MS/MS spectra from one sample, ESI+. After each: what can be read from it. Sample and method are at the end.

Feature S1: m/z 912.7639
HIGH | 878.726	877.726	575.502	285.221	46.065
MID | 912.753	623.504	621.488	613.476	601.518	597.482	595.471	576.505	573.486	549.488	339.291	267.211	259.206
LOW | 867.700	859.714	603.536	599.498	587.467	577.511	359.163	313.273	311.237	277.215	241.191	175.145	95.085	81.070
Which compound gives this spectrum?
Tentative composition C57H102NO7+. Class: Glycerolipids.
Peak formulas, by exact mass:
  877.726 = C57H97O6+
  623.504 = C41H67O4+
  601.518 = C39H69O4+
  595.471 = C39H63O4+
  575.502 = C37H67O4+
  573.486 = C37H65O4+
  549.488 = C35H65O4+
  359.163 = C24H23O3+
  313.273 = C19H37O3+
  285.221 = C20H29O+
  267.211 = C20H27+
  259.206 = C18H27O+

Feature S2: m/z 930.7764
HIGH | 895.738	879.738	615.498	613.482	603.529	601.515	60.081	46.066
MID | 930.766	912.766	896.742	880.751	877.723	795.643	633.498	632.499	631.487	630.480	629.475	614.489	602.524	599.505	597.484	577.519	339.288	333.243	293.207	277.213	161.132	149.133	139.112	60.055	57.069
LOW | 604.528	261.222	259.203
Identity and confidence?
Tentative composition C57H104NO8+.
Peak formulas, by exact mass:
  930.766 = C57H104NO8+ precursor
  912.766 = C57H102NO7+
  895.738 = C57H99O7+
  615.498 = C39H67O5+
  613.482 = C39H65O5+
  604.528 = C38H70NO4+
  599.505 = C39H67O4+
  577.519 = C37H69O4+
  339.288 = C21H39O3+
  333.243 = C21H33O3+
  261.222 = C18H29O+
  161.132 = C12H17+
  149.133 = C11H17+
  139.112 = C9H15O+
  57.069 = C4H9+

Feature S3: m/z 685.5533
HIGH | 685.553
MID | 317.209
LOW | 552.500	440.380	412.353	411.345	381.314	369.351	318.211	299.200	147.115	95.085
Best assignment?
C45H74NaO3+; most likely C45H74O3 as [M+Na]+. No structure assigned.
Peak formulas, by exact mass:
  685.553 = C45H74NaO3+ precursor
  381.314 = C27H41O+
  369.351 = C27H45+
  317.209 = C18H30NaO3+
  299.200 = C20H27O2+
  95.085 = C7H11+

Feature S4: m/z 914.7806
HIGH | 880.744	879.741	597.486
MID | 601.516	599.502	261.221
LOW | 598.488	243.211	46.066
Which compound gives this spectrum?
Tentative composition C57H104NO7+.
Peak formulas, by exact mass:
  879.741 = C57H99O6+
  599.502 = C39H67O4+
  597.486 = C39H65O4+
  261.221 = C18H29O+
  243.211 = C18H27+

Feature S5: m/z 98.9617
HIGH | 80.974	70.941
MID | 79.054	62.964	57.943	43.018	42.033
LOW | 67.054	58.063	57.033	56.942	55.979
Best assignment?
Likely inorganic or metal-containing ion.

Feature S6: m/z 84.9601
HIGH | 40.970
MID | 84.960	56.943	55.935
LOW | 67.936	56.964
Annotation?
Likely inorganic or metal-containing ion.

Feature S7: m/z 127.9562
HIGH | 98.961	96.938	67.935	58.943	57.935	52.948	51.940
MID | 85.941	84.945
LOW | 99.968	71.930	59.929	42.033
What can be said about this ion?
Likely inorganic or metal-containing ion.

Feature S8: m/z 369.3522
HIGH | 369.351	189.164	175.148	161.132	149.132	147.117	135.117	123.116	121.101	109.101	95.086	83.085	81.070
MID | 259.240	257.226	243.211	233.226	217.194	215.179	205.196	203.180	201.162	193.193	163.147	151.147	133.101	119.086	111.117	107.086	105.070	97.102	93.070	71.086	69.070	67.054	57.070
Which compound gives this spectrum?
Tentatively 5-beta-cholestan-3-beta,6-beta-diol, CC(C)CCCC(C)C1CCC2C3CC(O)C4CC(O)CCC4(C)C3CCC12C or a related isomer (C27H48O2, [M+H-2H2O]+).
Chance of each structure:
  Cholesterol, CC(C)CCCC(C)C1CCC2C3CC=C4CC(O)CCC4(C)C3CCC12C as [M+H-H2O]+, p=0.30
  5-beta-cholestan-3-beta,6-beta-diol, CC(C)CCCC(C)C1CCC2C3CC(O)C4CC(O)CCC4(C)C3CCC12C as [M+H-2H2O]+, p=0.05
  other, p=0.65
Peak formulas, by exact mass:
  369.351 = C27H45+ precursor
  257.226 = C19H29+
  243.211 = C18H27+
  233.226 = C17H29+
  217.194 = C16H25+
  215.179 = C16H23+
  203.180 = C15H23+
  189.164 = C14H21+
  175.148 = C13H19+
  161.132 = C12H17+
  151.147 = C11H19+
  149.132 = C11H17+
  147.117 = C11H15+
  135.117 = C10H15+
  133.101 = C10H13+
  123.116 = C9H15+
  121.101 = C9H13+
  119.086 = C9H11+
  111.117 = C8H15+
  109.101 = C8H13+
  107.086 = C8H11+
  105.070 = C8H9+
  97.102 = C7H13+
  95.086 = C7H11+
  93.070 = C7H9+
  83.085 = C6H11+
  81.070 = C6H9+
  71.086 = C5H11+
  69.070 = C5H9+
  67.054 = C5H7+
  57.070 = C4H9+

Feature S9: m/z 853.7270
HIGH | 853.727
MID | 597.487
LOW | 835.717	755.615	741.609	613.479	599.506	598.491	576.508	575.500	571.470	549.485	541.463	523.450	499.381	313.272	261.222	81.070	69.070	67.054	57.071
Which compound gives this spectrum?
Tentative composition C53H98NaO6+. The call may need more than this one scan.

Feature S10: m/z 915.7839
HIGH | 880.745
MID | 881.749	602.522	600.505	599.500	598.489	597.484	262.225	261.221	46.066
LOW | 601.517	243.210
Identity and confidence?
The ion is C57H104NO7+. What was isolated is the M+1 isotope of that ion.

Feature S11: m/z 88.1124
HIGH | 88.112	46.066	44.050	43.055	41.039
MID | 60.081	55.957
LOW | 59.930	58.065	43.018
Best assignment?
C5H14N+; most likely C5H13N as [M+H]+. No structure assigned.
Chance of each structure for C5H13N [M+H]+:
  N-ethylpropan-1-amine, CCCNCC, p=0.16
  N,N-dimethylpropan-1-amine, CCCN(C)C, p=0.08
  N-ethylpropan-2-amine, CCNC(C)C, p=0.04
  methanidyl-methyl-propan-2-ylazanium, [CH2-][NH+](C)C(C)C, p=0.03
  other, p=0.69
Peak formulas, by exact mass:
  88.112 = C5H14N+ precursor
  60.081 = C3H10N+
  58.065 = C3H8N+
  46.066 = C2H8N+
  44.050 = C2H6N+
  43.055 = C3H7+
  41.039 = C3H5+

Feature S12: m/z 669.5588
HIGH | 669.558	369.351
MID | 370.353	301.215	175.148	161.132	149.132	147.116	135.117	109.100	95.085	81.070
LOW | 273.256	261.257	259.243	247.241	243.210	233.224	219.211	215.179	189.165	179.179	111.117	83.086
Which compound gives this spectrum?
Tentative composition C45H74NaO2+. The call may need more than this one scan.
Peak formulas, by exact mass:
  669.558 = C45H74NaO2+ precursor
  369.351 = C27H45+
  301.215 = C20H29O2+
  189.165 = C14H21+
  175.148 = C13H19+
  161.132 = C12H17+
  149.132 = C11H17+
  147.116 = C11H15+
  135.117 = C10H15+
  95.085 = C7H11+
  83.086 = C6H11+
  81.070 = C6H9+

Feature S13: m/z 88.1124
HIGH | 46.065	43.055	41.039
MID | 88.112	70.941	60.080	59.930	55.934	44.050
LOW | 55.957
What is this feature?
C5H14N+; most likely C5H13N as [M+H]+. No structure assigned.
Chance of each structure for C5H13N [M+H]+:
  N-ethylpropan-1-amine, CCCNCC, p=0.16
  N,N-dimethylpropan-1-amine, CCCN(C)C, p=0.08
  N-ethylpropan-2-amine, CCNC(C)C, p=0.04
  methanidyl-methyl-propan-2-ylazanium, [CH2-][NH+](C)C(C)C, p=0.03
  other, p=0.69
Peak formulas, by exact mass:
  88.112 = C5H14N+ precursor
  60.080 = C3H10N+
  46.065 = C2H8N+
  44.050 = C2H6N+
  43.055 = C3H7+
  41.039 = C3H5+

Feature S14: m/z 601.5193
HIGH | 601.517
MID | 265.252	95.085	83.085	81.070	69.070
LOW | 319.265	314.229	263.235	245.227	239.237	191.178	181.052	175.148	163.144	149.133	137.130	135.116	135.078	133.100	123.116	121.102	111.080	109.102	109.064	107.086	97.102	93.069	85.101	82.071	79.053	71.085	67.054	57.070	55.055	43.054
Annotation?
C39H69O4+; most likely C39H70O5 as [M+H-H2O]+. No structure assigned.
Peak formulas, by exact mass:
  601.517 = C39H69O4+ precursor
  265.252 = C18H33O+
  245.227 = C18H29+
  239.237 = C16H31O+
  175.148 = C13H19+
  149.133 = C11H17+
  135.116 = C10H15+
  123.116 = C9H15+
  121.102 = C9H13+
  111.080 = C7H11O+
  109.102 = C8H13+
  107.086 = C8H11+
  97.102 = C7H13+
  95.085 = C7H11+
  93.069 = C7H9+
  85.101 = C6H13+
  83.085 = C6H11+
  81.070 = C6H9+
  79.053 = C6H7+
  71.085 = C5H11+
  69.070 = C5H9+
  67.054 = C5H7+
  57.070 = C4H9+
  55.055 = C4H7+
  43.054 = C3H7+

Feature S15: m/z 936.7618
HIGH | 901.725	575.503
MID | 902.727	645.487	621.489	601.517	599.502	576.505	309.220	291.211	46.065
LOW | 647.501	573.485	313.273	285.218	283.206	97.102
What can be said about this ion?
Tentative composition C57H103NNaO7+. Another ion of the same compound would help confirm this.
Peak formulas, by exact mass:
  601.517 = C37H70NaO4+
  575.503 = C37H67O4+
  313.273 = C19H37O3+
  309.220 = C22H29O+
  291.211 = C22H27+
  46.065 = C2H8N+

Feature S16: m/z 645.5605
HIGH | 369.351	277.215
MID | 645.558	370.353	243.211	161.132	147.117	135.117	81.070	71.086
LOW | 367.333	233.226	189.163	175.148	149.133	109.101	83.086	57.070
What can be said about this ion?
A weak lead: CE 18:4, C45H72O2, [M+H]+.
Peak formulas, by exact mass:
  645.558 = C45H73O2+ precursor
  369.351 = C27H45+
  277.215 = C18H29O2+
  243.211 = C18H27+
  175.148 = C13H19+
  161.132 = C12H17+
  147.117 = C11H15+
  135.117 = C10H15+
  83.086 = C6H11+
  81.070 = C6H9+
  71.086 = C5H11+

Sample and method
Species: Homo sapiens
MS platform: 6545 Q-TOF LC/MS
Dose: 50 uL injection
Project: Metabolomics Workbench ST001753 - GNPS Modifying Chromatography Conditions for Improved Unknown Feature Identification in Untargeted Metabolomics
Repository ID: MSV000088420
